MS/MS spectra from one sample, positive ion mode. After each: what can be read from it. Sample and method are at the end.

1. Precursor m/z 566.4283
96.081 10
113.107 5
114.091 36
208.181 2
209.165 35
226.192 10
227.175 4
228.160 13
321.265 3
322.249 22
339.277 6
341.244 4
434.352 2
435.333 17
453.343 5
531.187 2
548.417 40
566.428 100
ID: Tentatively O=C1CCCCCNC(=O)CCCCCNC(=O)CCCCCNC(=O)CCCCCNC(=O)CCCCCN1 (C30H55N5O5, [M+H]+). (p = 0.58). Eluted at 292 s.
Candidates for C30H55N5O5 [M+H]+, with the chance of each: O=C1CCCCCNC(=O)CCCCCNC(=O)CCCCCNC(=O)CCCCCNC(=O)CCCCCN1: 58% | not listed: 42%
Peak assignments: 96.081 C6H10N+ | 113.107 C6H13N2+ | 114.091 C6H12NO+ | 208.181 C12H22N3+ | 209.165 C12H21N2O+ | 226.192 C12H24N3O+ | 227.175 C12H23N2O2+ | 228.160 C12H22NO3+ | 322.249 C18H32N3O2+ | 341.244 C18H33N2O4+ | 434.352 C29H44N3+ | 435.333 C24H43N4O3+ | 453.343 C24H45N4O4+ | 548.417 C30H54N5O4+ (loss of H2O) | 566.428 C30H56N5O5+ precursor

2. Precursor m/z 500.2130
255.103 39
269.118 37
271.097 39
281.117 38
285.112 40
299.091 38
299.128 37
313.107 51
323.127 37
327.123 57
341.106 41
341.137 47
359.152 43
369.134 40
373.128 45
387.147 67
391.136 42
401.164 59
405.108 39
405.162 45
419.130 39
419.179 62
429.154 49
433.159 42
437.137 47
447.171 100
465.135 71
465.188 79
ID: Tentative composition C23H34NO11+. Eluted at 294 s.

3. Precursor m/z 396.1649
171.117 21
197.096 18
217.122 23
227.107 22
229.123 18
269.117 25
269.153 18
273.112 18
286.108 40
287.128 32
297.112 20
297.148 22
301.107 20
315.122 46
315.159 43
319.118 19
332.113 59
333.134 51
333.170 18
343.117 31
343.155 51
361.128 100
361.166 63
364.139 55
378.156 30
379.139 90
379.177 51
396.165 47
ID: Tentative composition C19H26NO8+. (p = 0.80). Eluted at 300 s.
Peak assignments: 171.117 C13H15+ | 197.096 C14H13O+ | 217.122 C14H17O2+ | 227.107 C15H15O2+ | 229.123 C15H17O2+ | 269.117 C17H17O3+ | 269.153 C18H21O2+ | 273.112 C16H17O4+ | 286.108 C16H16NO4+ | 287.128 C17H19O4+ | 297.112 C18H17O4+ (loss of CH9NO4) | 301.107 C17H17O5+ (loss of C2H9NO3) | 315.122 C18H19O5+ (loss of CH7NO3) | 319.118 C17H19O6+ (loss of C2H7NO2) | 332.113 C17H18NO6+ (loss of C2H8O2) | 333.134 C18H21O6+ (loss of CH5NO2) | 343.117 C19H19O6+ (loss of 2 H2O + NH3) | 361.128 C19H21O7+ (loss of H2O + NH3) | 364.139 C18H22NO7+ (loss of CH4O) | 378.156 C19H24NO7+ (loss of H2O) | 379.139 C19H23O8+ (loss of NH3) | 396.165 C19H26NO8+ precursor

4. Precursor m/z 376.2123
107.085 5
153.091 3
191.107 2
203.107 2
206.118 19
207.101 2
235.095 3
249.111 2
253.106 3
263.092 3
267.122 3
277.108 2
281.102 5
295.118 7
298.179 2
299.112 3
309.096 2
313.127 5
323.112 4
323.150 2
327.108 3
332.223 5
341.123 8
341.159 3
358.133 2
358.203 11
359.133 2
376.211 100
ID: Ion formula C21H30NO5+; adduct and structure open. This scan alone may not settle the call. Eluted at 301 s.

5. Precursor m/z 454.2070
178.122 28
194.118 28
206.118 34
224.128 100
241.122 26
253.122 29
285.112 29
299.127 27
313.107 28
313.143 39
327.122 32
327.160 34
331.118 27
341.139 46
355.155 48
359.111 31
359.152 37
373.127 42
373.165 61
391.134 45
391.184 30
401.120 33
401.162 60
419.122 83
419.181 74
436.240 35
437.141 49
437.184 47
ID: Ion formula C22H32NO9+; adduct and structure open. Eluted at 306 s.

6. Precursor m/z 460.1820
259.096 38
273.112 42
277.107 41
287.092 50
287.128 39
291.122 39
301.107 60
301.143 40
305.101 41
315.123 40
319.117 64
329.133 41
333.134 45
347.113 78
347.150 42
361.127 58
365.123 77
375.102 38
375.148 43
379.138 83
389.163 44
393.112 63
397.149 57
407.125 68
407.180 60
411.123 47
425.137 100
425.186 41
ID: Ion formula C20H30NO11+; adduct and structure open. (p = 0.99). Eluted at 307 s.
Peak assignments: 277.107 C15H17O5+ | 287.128 C17H19O4+ | 291.122 C16H19O5+ | 301.107 C17H17O5+ | 301.143 C18H21O4+ | 315.123 C18H19O5+ | 319.117 C17H19O6+ | 333.134 C18H21O6+ | 347.113 C18H19O7+ | 365.123 C18H21O8+ (loss of C2H9NO3) | 379.138 C19H23O8+ (loss of CH7NO3) | 397.149 C19H25O9+ (loss of CH5NO2) | 407.180 C17H29NO10+•

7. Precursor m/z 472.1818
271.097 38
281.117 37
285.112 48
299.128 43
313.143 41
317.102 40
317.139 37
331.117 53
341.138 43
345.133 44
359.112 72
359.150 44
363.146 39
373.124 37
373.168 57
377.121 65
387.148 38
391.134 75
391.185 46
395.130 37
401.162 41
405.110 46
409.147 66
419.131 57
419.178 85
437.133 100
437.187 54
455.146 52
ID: Ion formula C21H30NO11+; adduct and structure open. Eluted at 309 s.

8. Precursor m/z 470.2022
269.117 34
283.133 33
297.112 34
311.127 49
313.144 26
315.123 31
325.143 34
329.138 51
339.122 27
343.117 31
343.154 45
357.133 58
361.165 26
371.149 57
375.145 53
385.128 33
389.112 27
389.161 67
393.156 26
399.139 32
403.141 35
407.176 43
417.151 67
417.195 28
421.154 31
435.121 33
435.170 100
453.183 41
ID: Likely formula C22H28O10 ([M+NH4]+, ion C22H32NO10+). (p = 0.95). Eluted at 310 s.
Peak assignments: 311.127 C19H19O4+ | 313.144 C19H21O4+ | 325.143 C20H21O4+ | 329.138 C19H21O5+ | 339.122 C20H19O5+ | 343.117 C19H19O6+ | 343.154 C20H23O5+ | 357.133 C20H21O6+ | 361.165 C20H25O6+ | 371.149 C21H23O6+ (loss of CH9NO4) | 375.145 C20H23O7+ (loss of C2H9NO3) | 385.128 C21H21O7+ (loss of CH11NO3) | 393.156 C20H25O8+ (loss of C2H7NO2)

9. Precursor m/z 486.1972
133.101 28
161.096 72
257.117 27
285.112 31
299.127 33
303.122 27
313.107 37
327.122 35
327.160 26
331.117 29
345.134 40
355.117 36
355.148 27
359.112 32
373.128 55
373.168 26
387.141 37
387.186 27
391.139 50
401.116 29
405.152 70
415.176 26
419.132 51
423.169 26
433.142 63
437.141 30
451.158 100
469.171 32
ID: Ion formula C22H32NO11+; adduct and structure open. (p = 1.00). Eluted at 315 s.
Peak assignments: 133.101 C10H13+ | 161.096 C11H13O+ | 257.117 C16H17O3+ | 303.122 C17H19O5+ | 327.122 C19H19O5+ | 327.160 C20H23O4+ | 345.134 C19H21O6+ | 355.117 C20H19O6+ | 359.112 C19H19O7+ | 373.128 C20H21O7+ | 391.139 C20H23O8+ (loss of C2H9NO3) | 469.171 C22H29O11+ (loss of NH3)

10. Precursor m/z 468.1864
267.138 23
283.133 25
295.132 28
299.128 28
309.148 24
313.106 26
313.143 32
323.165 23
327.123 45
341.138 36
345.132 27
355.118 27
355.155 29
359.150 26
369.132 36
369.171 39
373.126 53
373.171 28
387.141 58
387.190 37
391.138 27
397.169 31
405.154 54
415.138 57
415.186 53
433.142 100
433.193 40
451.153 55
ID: Ion formula C22H30NO10+; adduct and structure open. (p = 0.97). Eluted at 316 s.
Peak assignments: 267.138 C18H19O2+ | 283.133 C18H19O3+ | 295.132 C19H19O3+ | 299.128 C18H19O4+ | 309.148 C20H21O3+ | 313.143 C19H21O4+ | 323.165 C21H23O3+ | 327.123 C19H19O5+ | 341.138 C20H21O5+ | 355.118 C20H19O6+ | 355.155 C21H23O5+ | 359.150 C20H23O6+ | 391.138 C20H23O8+ (loss of C2H7NO2) | 405.154 C21H25O8+ (loss of CH5NO2) | 415.138 C22H23O8+ (loss of 2 H2O + NH3)

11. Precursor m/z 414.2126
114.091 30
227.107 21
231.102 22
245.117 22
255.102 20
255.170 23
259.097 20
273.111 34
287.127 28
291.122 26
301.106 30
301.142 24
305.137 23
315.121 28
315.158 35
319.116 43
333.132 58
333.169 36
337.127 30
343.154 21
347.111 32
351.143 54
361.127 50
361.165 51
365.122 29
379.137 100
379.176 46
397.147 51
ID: Ion formula C20H32NO8+; adduct and structure open. Eluted at 318 s.

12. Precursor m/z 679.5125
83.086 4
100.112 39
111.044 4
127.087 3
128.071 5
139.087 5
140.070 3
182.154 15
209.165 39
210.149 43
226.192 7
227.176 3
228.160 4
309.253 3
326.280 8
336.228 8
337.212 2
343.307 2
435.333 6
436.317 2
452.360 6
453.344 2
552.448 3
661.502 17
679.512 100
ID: Tentatively O=C1CCCCC(=O)NCCCCCCNC(=O)CCCCC(=O)NCCCCCCNC(=O)CCCCC(=O)NCCCCCCN1 or a related isomer (C36H66N6O6, [M+H]+). Likely class: Lactams. (p = 0.51). Eluted at 325 s.
Candidates for C36H66N6O6 [M+H]+, with the chance of each: O=C1CCCCC(=O)NCCCCCCNC(=O)CCCCC(=O)NCCCCCCNC(=O)CCCCC(=O)NCCCCCCN1: 35% | not listed: 65%
Peak assignments: 83.086 C6H11+ | 100.112 C6H14N+ | 111.044 C6H7O2+ | 127.087 C6H11N2O+ | 128.071 C6H10NO2+ | 139.087 C7H11N2O+ | 140.070 C7H10NO2+ | 182.154 C11H20NO+ | 209.165 C12H21N2O+ | 210.149 C12H20NO2+ | 226.192 C12H24N3O+ | 227.176 C12H23N2O2+ | 228.160 C12H22NO3+ | 309.253 C18H33N2O2+ | 326.280 C18H36N3O2+ | 336.228 C18H30N3O3+ | 337.212 C18H29N2O4+ | 343.307 C18H39N4O2+ | 435.333 C24H43N4O3+ | 436.317 C24H42N3O4+ | 452.360 C24H46N5O3+ | 453.344 C24H45N4O4+ | 552.448 C30H58N5O4+ | 661.502 C36H65N6O5+ (loss of H2O) | 679.512 C36H67N6O6+ precursor

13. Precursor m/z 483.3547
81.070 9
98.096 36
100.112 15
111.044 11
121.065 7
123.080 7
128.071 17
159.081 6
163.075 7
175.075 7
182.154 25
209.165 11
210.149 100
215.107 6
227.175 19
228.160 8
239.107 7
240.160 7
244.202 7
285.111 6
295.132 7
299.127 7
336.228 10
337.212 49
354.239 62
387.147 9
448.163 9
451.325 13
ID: Likely formula C25H46N4O5 ([M+H]+, ion C25H47N4O5+). (p = 0.85). Eluted at 325 s.
Peak assignments: 81.070 C6H9+ | 98.096 C6H12N+ | 100.112 C6H14N+ | 111.044 C6H7O2+ | 121.065 C8H9O+ | 123.080 C8H11O+ | 128.071 C6H10NO2+ | 159.081 C11H11O+ | 163.075 C10H11O2+ | 175.075 C11H11O2+ | 182.154 C11H20NO+ | 209.165 C12H21N2O+ | 210.149 C12H20NO2+ | 215.107 C14H15O2+ | 227.175 C12H23N2O2+ | 228.160 C12H22NO3+ | 239.107 C16H15O2+ | 240.160 C13H22NO3+ | 244.202 C12H26N3O2+ | 336.228 C18H30N3O3+ | 337.212 C18H29N2O4+ | 354.239 C18H32N3O4+

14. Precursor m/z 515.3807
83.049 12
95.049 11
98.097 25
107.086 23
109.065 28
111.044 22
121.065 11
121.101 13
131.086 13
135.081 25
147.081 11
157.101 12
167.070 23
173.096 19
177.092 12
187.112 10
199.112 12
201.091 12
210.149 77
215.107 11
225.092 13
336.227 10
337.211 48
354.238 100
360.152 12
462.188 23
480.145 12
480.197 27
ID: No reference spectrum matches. Tentative formulas, best first: C26H51N4O6+, score 0.15. Small ions: 167.070 C9H11O3+, 157.101 C12H13+, 135.081 C9H11O+, 131.086 C10H11+, 121.101 C9H13+, 121.065 C8H9O+, 111.044 C6H7O2+, 109.065 C7H9O+, 107.086 C8H11+, 98.097 C6H12N+, 95.049 C6H7O+, 83.049 C5H7O+. Eluted at 326 s.

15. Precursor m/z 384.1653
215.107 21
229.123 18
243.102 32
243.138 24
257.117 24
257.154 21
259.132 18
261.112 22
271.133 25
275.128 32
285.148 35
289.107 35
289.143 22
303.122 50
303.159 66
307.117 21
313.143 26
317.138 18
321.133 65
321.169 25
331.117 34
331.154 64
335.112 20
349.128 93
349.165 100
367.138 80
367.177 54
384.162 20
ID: Likely formula C18H22O8 ([M+NH4]+, ion C18H26NO8+). (p = 0.98). Eluted at 330 s.
Peak assignments: 215.107 C14H15O2+ | 229.123 C15H17O2+ | 243.102 C15H15O3+ | 243.138 C16H19O2+ | 257.117 C16H17O3+ | 257.154 C17H21O2+ | 259.132 C16H19O3+ | 261.112 C15H17O4+ | 271.133 C17H19O3+ | 275.128 C16H19O4+ | 289.107 C16H17O5+ (loss of C2H9NO3) | 289.143 C17H21O4+ (loss of CH5NO4) | 303.122 C17H19O5+ (loss of CH7NO3) | 307.117 C16H19O6+ (loss of C2H7NO2) | 321.133 C17H21O6+ (loss of CH5NO2) | 331.117 C18H19O6+ (loss of 2 H2O + NH3) | 335.112 C17H19O7+ (loss of CH7NO) | 349.128 C18H21O7+ (loss of H2O + NH3) | 367.138 C18H23O8+ (loss of NH3) | 384.162 C18H26NO8+ precursor

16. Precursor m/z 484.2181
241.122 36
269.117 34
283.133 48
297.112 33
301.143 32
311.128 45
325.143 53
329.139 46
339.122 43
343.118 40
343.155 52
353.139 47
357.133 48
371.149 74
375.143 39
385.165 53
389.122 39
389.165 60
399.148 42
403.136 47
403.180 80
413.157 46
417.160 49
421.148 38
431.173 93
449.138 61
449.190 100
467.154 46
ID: Likely formula C23H30O10 ([M+NH4]+, ion C23H34NO10+). Eluted at 334 s.

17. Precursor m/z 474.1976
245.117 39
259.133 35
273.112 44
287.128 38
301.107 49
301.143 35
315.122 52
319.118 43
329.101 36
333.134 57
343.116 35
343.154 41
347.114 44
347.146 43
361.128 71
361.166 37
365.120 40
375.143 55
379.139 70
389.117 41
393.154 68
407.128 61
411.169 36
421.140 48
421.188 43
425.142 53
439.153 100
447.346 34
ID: Ion formula C21H32NO11+; adduct and structure open. (p = 0.95). Eluted at 339 s.
Peak assignments: 245.117 C15H17O3+ | 259.133 C16H19O3+ | 301.143 C18H21O4+ | 315.122 C18H19O5+ | 329.101 C18H17O6+ | 333.134 C18H21O6+ | 343.154 C20H23O5+ | 347.114 C18H19O7+ | 361.128 C19H21O7+ | 361.166 C20H25O6+ | 375.143 C20H23O7+ (loss of CH9NO4) | 379.139 C19H23O8+ (loss of C2H9NO3) | 393.154 C20H25O8+ (loss of CH7NO3)

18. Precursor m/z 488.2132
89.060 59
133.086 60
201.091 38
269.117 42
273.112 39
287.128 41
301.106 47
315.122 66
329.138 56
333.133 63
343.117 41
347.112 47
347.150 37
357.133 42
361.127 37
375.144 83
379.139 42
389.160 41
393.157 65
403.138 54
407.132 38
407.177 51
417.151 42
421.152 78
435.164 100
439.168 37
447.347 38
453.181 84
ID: Tentative composition C22H34NO11+. (p = 0.78). Eluted at 341 s.
Peak assignments: 89.060 C4H9O2+ | 133.086 C6H13O3+ | 201.091 C13H13O2+ | 329.138 C19H21O5+ | 343.117 C19H19O6+ | 347.150 C19H23O6+ | 357.133 C20H21O6+ | 361.127 C19H21O7+ | 375.144 C20H23O7+ | 379.139 C19H23O8+ | 389.160 C21H25O7+ (loss of CH9NO4) | 403.138 C21H23O8+ (loss of CH11NO3) | 407.132 C20H23O9+ (loss of C2H11NO2) | 435.164 C22H27O9+ (loss of 2 H2O + NH3)

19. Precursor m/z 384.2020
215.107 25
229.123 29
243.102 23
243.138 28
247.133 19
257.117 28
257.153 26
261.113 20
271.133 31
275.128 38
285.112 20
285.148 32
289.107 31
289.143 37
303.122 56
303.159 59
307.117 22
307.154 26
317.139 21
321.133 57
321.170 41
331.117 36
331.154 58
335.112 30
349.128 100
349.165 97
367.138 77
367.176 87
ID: Likely formula C19H26O7 ([M+NH4]+, ion C19H30NO7+). (p = 1.00). Eluted at 342 s.
Peak assignments: 243.138 C16H19O2+ | 247.133 C15H19O3+ | 257.117 C16H17O3+ | 257.153 C17H21O2+ | 271.133 C17H19O3+ | 275.128 C16H19O4+ | 285.112 C17H17O4+ (loss of C2H13NO3) | 285.148 C18H21O3+ (loss of CH9NO4) | 289.107 C16H17O5+ (loss of C3H13NO2) | 289.143 C17H21O4+ (loss of C2H9NO3) | 303.122 C17H19O5+ (loss of C2H11NO2) | 303.159 C18H23O4+ (loss of CH7NO3) | 307.117 C16H19O6+ (loss of C3H11NO) | 307.154 C17H23O5+ (loss of C2H7NO2) | 317.139 C18H21O5+ (loss of CH9NO2) | 321.133 C17H21O6+ (loss of C2H9NO) | 321.170 C18H25O5+ (loss of CH5NO2) | 331.154 C19H23O5+ (loss of 2 H2O + NH3) | 349.165 C19H25O6+ (loss of H2O + NH3) | 367.176 C19H27O7+ (loss of NH3)

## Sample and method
Source given for the study: environmental samples
MS platform: Q Exactive
Study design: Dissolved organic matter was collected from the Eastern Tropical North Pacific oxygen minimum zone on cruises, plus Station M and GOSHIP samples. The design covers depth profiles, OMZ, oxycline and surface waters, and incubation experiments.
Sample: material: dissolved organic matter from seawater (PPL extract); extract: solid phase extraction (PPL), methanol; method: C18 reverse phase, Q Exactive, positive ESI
Project: Lab ETNP 2017 and 2018
Repository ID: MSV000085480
